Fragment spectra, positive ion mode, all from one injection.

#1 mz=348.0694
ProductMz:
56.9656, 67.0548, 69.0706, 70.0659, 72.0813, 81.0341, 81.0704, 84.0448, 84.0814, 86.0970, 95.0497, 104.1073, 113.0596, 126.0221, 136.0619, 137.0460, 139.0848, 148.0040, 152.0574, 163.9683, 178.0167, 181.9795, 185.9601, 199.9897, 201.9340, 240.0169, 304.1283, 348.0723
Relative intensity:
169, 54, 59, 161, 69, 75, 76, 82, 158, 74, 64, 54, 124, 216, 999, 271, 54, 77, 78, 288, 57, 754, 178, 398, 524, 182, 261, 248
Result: Composition C10H15N5O7P+; not identified further. A better scan would help confirm this. RT = 1.5 min

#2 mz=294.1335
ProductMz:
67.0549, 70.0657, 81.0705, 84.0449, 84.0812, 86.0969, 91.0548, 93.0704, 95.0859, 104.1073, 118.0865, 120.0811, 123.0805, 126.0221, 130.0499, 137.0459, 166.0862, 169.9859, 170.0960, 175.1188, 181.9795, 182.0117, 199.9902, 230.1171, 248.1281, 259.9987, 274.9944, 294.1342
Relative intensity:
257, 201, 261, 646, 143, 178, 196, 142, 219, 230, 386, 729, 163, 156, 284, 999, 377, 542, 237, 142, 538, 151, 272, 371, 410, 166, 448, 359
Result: Best ion formula, uncertain: C15H20NO5+. RT = 1.6 min.
Candidates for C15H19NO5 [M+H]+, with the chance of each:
6-[(1-carboxy-2-phenylethyl)amino]-6-oxohexanoic acid, O=C(O)CCCCC(=O)NC(Cc1ccccc1)C(=O)O (in silico) 9%
other 91%
Peak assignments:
67.0549 C5H7+
70.0657 C4H8N+
81.0705 C6H9+
84.0449 C4H6NO+
84.0812 C5H10N+
86.0969 C5H12N+
91.0548 C7H7+
93.0704 C7H9+
95.0859 C7H11+
104.1073 C5H14NO+
118.0865 C5H12NO2+
120.0811 C8H10N+
123.0805 C8H11O+
130.0499 C5H8NO3+
166.0862 C9H12NO2+
170.0960 C12H12N+
230.1171 C14H16NO2+
248.1281 C14H18NO3+
294.1342 C15H20NO5+ (precursor)

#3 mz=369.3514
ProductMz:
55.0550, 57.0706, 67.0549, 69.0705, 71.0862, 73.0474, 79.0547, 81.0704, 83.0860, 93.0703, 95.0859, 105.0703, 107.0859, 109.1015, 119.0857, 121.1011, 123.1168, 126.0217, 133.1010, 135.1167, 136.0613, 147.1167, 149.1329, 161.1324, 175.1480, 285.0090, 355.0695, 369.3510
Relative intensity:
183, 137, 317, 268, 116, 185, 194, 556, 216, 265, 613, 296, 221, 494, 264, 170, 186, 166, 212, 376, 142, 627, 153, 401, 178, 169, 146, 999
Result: Small ions: 161.1324 C12H17+, 149.1329 C11H17+, 147.1167 C11H15+, 135.1167 C10H15+, 133.1010 C10H13+, 123.1168 C9H15+, 121.1011 C9H13+, 119.0857 C9H11+, 109.1015 C8H13+, 107.0859 C8H11+, 105.0703 C8H9+, 95.0859 C7H11+, 93.0703 C7H9+, 83.0860 C6H11+, 81.0704 C6H9+, 79.0547 C6H7+, 71.0862 C5H11+, 69.0705 C5H9+, 67.0549 C5H7+, 57.0706 C4H9+, 55.0550 C4H7+. RT = 1.5 min

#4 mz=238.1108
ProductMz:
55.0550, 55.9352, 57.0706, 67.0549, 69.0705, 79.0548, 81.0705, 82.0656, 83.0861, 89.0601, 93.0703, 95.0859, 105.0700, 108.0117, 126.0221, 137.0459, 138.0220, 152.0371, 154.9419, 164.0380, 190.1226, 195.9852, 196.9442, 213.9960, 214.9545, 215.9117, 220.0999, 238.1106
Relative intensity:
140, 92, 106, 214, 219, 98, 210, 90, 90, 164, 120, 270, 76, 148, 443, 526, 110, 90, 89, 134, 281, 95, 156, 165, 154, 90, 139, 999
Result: Small ions: 105.0700 C8H9+, 95.0859 C7H11+, 93.0703 C7H9+, 89.0601 C4H9O2+, 83.0861 C6H11+, 82.0656 C5H8N+, 81.0705 C6H9+, 79.0548 C6H7+, 69.0705 C5H9+, 67.0549 C5H7+, 57.0706 C4H9+, 55.0550 C4H7+. Possible markers: 89.0601 (polyethylene glycol unit). RT = 1.5 min

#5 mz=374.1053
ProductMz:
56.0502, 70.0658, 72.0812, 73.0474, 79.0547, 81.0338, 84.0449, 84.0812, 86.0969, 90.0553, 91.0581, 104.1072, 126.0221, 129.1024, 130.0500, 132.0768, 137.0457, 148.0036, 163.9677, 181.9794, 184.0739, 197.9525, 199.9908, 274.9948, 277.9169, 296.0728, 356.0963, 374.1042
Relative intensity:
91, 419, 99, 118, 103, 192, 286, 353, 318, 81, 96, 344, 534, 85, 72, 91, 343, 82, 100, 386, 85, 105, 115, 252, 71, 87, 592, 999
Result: Losses from the precursor: H2O to 356.0963. Small ions: 130.0500 C5H8NO3+, 104.1072 C5H14NO+, 90.0553 C3H8NO2+, 86.0969 C5H12N+, 84.0812 C5H10N+, 84.0449 C4H6NO+, 81.0338 C5H5O+, 79.0547 C6H7+, 72.0812 C4H10N+, 70.0658 C4H8N+, 56.0502 C3H6N+. Possible markers: 104.1072 (choline), 84.0812 (lysine or pipecolate immonium), 84.0449 (glutamate or glutamine fragment). RT = 1.6 min

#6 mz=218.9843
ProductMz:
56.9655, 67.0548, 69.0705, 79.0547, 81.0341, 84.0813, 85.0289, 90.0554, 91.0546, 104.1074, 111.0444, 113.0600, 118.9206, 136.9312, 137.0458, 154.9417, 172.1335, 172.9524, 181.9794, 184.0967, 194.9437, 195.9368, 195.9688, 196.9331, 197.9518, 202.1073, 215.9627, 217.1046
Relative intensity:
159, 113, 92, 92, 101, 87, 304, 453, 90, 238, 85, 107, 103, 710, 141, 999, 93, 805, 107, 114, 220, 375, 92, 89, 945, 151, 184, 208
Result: Likely inorganic or metal-containing ion. RT = 1.5 min

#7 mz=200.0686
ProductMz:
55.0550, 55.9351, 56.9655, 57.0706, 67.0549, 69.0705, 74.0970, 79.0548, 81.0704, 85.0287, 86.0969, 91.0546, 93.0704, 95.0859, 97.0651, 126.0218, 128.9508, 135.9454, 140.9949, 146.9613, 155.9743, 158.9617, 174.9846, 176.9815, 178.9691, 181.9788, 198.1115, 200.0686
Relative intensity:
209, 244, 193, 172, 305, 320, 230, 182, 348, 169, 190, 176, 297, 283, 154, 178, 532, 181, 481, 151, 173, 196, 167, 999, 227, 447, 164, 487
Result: Best ion formula, uncertain: C7H15KNO3+. Another ion of the same compound would help confirm this. RT = 1.5 min.
Peak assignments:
55.0550 C4H7+
57.0706 C4H9+
67.0549 C5H7+
69.0705 C5H9+
74.0970 C4H12N+
79.0548 C6H7+
81.0704 C6H9+
85.0287 C4H5O2+
86.0969 C5H12N+
91.0546 C7H7+
93.0704 C7H9+
95.0859 C7H11+
97.0651 C6H9O+
140.9949 C4H6KO3+
200.0686 C7H15KNO3+ (precursor)

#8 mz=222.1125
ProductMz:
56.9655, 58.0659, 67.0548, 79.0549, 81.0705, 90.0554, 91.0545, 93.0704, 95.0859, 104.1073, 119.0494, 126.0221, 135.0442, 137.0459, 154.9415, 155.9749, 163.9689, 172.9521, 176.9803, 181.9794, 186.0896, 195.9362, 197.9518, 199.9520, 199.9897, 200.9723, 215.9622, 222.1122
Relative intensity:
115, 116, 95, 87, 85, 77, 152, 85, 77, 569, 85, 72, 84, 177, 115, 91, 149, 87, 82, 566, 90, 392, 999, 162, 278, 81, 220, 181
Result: Composition C12H16NO3+; not identified further. A better scan would help confirm this. Much of the strong signal is not assigned to this ion. RT = 1.6 min

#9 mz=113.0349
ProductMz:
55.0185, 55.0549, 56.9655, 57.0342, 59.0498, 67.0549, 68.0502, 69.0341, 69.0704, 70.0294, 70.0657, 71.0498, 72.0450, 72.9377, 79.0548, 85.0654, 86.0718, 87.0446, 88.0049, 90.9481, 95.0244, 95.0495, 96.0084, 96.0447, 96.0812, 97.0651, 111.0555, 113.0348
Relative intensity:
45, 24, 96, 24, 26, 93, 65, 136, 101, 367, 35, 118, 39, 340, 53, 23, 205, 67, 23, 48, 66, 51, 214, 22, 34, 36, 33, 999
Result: [M+H]+ of C4H4N2O2, probably Uracil, O=c1cc[nH]c(=O)[nH]1. RT = 1.5 min

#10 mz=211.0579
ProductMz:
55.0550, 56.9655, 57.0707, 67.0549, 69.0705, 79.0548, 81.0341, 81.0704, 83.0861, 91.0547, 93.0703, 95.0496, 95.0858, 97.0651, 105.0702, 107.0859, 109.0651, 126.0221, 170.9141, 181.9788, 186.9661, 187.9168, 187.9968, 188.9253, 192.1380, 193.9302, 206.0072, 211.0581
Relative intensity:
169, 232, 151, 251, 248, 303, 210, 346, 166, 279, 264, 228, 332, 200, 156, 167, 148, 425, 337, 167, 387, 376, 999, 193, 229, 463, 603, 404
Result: Small ions: 109.0651 C7H9O+, 97.0651 C6H9O+, 95.0496 C6H7O+, 83.0861 C6H11+, 81.0704 C6H9+, 81.0341 C5H5O+, 79.0548 C6H7+, 69.0705 C5H9+, 67.0549 C5H7+, 57.0707 C4H9+, 55.0550 C4H7+. RT = 1.5 min

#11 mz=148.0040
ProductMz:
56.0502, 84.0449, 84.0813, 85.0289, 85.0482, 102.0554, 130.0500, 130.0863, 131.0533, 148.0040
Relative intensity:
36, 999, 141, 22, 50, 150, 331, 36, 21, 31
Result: Best ion formula, uncertain: C2H7NNaO3S+. This spectrum alone may not be enough to confirm it. Much of the strong signal is not assigned to this ion. RT = 1.5 min

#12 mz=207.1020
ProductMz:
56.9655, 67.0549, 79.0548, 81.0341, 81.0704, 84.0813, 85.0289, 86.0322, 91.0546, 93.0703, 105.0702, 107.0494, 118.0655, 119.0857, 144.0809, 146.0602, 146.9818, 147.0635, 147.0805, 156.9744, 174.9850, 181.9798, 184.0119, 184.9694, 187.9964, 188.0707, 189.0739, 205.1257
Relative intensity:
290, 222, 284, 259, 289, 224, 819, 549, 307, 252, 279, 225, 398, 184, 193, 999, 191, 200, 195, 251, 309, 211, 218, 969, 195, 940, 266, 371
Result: Losses from the precursor: C2H4O2 to 147.0805. Small ions: 144.0809 C10H10N+, 119.0857 C9H11+, 107.0494 C7H7O+, 105.0702 C8H9+, 93.0703 C7H9+, 91.0546 C7H7+, 85.0289 C4H5O2+, 84.0813 C5H10N+, 81.0704 C6H9+, 81.0341 C5H5O+, 79.0548 C6H7+, 67.0549 C5H7+. Possible markers: 91.0546 (benzyl or tropylium), 84.0813 (lysine or pipecolate immonium). RT = 1.6 min

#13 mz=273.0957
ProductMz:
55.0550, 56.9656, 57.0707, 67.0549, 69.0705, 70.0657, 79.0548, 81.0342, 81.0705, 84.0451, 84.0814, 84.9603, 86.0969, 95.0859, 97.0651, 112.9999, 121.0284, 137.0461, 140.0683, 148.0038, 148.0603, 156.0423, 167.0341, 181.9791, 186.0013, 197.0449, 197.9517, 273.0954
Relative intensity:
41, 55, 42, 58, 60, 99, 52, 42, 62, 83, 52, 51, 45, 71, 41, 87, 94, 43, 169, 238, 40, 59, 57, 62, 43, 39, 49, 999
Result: Losses from the precursor: C6H8O6 to 97.0651. Small ions: 137.0461 C5H5N4O+, 97.0651 C6H9O+, 95.0859 C7H11+, 86.0969 C5H12N+, 84.0814 C5H10N+, 84.0451 C4H6NO+, 81.0705 C6H9+, 81.0342 C5H5O+, 79.0548 C6H7+, 70.0657 C4H8N+, 69.0705 C5H9+, 67.0549 C5H7+, 57.0707 C4H9+, 55.0550 C4H7+. Possible markers: 86.0969 (leucine or isoleucine immonium), 84.0814 (lysine or pipecolate immonium), 84.0451 (glutamate or glutamine fragment). RT = 1.5 min

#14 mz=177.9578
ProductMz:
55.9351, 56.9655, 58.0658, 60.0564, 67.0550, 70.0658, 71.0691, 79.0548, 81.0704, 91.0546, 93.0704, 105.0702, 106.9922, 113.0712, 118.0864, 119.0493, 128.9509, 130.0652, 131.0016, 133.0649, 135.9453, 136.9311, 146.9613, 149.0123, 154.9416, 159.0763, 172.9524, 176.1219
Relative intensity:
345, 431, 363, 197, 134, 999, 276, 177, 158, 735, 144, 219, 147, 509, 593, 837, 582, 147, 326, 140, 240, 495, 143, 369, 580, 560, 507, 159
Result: Not annotated. RT = 1.5 min

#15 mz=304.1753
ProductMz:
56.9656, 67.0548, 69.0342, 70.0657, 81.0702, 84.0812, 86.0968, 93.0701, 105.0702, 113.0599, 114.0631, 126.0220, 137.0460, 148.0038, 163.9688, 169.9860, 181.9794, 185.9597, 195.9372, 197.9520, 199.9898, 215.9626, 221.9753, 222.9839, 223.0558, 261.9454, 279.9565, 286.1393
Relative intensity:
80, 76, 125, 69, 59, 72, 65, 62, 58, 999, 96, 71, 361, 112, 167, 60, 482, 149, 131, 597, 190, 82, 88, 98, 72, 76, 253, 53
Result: [M+NH4]+ of C14H22O6, probably C=C(C)C(=O)OCCOCCOCCOC(=O)C(=C)C. Much of the strong signal is not assigned to this ion. RT = 1.5 min

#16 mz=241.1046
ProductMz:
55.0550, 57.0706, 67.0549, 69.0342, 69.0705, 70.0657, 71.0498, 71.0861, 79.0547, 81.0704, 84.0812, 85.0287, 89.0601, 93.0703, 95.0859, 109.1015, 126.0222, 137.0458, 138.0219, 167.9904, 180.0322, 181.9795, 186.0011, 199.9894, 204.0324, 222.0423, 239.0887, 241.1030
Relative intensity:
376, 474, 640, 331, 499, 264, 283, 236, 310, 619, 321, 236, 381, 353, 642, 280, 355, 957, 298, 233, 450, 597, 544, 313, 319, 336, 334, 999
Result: Small ions: 109.1015 C8H13+, 95.0859 C7H11+, 89.0601 C4H9O2+, 85.0287 C4H5O2+, 84.0812 C5H10N+, 81.0704 C6H9+, 79.0547 C6H7+, 71.0861 C5H11+, 71.0498 C4H7O+, 70.0657 C4H8N+, 69.0705 C5H9+, 69.0342 C4H5O+, 67.0549 C5H7+, 57.0706 C4H9+, 55.0550 C4H7+. Possible markers: 89.0601 (polyethylene glycol unit), 84.0812 (lysine or pipecolate immonium), 70.0657 (proline immonium). RT = 1.5 min

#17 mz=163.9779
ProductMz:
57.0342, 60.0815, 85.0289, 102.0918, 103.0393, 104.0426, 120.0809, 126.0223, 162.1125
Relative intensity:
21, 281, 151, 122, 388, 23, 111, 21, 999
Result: Best ion formula, uncertain: C2H7KNO3S+. Another ion of the same compound would help confirm this. Much of the strong signal is not assigned to this ion. RT = 1.6 min

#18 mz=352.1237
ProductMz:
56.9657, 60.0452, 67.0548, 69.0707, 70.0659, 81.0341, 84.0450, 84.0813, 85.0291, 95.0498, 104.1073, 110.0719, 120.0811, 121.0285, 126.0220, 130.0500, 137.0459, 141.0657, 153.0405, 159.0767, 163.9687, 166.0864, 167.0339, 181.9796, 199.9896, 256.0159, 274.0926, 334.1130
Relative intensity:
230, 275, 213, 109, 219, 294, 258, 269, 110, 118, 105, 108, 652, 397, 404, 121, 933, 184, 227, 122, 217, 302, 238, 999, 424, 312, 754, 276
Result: Best ion formula, uncertain: C13H22NO10+. RT = 1.6 min.
Candidates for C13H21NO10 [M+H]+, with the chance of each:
N-Acetyl-9-O-acetylneuraminic acid, CC(=O)NC1C(O)CC(O)(C(=O)O)OC1C(O)C(O)COC(C)=O 30%
CC(=O)NC1C(OC(C)=O)CC(O)(C(=O)O)OC1C(O)C(O)CO 8%
7-O-Acetyl-N-acetylneuraminic acid, CC(=O)NC1C(O)CC(O)(C(=O)O)OC1C(OC(C)=O)C(O)CO 6%
CC(=O)NC1C(O)CC(O)(C(=O)O)OC1C(O)C(CO)OC(C)=O 4%
CC(=O)NC1C(O)CC(OC(C)=O)(C(=O)O)OC1C(O)C(O)CO 4%
other 48%
Peak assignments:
60.0452 C2H6NO+
67.0548 C5H7+
69.0707 C5H9+
70.0659 C4H8N+
81.0341 C5H5O+
84.0450 C4H6NO+
84.0813 C5H10N+
85.0291 C4H5O2+
95.0498 C6H7O+
104.1073 C5H14NO+
120.0811 C8H10N+
121.0285 C7H5O2+
130.0500 C5H8NO3+
153.0405 C4H9O6+
166.0864 C9H12NO2+
167.0339 C8H7O4+
274.0926 C11H16NO7+
334.1130 C13H20NO9+

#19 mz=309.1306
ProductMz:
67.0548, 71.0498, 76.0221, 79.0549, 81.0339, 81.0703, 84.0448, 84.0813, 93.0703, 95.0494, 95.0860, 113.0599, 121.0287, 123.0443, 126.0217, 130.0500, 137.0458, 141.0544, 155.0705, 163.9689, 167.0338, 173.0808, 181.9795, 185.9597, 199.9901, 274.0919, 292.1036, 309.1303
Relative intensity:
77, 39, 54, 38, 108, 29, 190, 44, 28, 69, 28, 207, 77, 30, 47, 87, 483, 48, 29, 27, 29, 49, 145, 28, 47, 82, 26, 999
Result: Tentatively C=C(C)C(=O)OCCOCCOCCOC(=O)C(=C)C (C14H22O6, [M+Na]+). Another ion of the same compound would help confirm this. RT = 1.6 min.
Peak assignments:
67.0548 C5H7+
71.0498 C4H7O+
79.0549 C6H7+
81.0339 C5H5O+
81.0703 C6H9+
93.0703 C7H9+
95.0494 C6H7O+
95.0860 C7H11+
113.0599 C6H9O2+
121.0287 C7H5O2+
123.0443 C7H7O2+
137.0458 C4H9O5+
141.0544 C7H9O3+
155.0705 C8H11O3+
167.0338 C8H7O4+
173.0808 C8H13O4+
309.1303 C14H22NaO6+ (precursor)

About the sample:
Sample origin: Mus musculus
MS platform: Q Exactive
Sample metadata: method: C8 column, positive mode, Q Exactive; material: heart slices; extract: dichloromethane-methanol (3:1)
Data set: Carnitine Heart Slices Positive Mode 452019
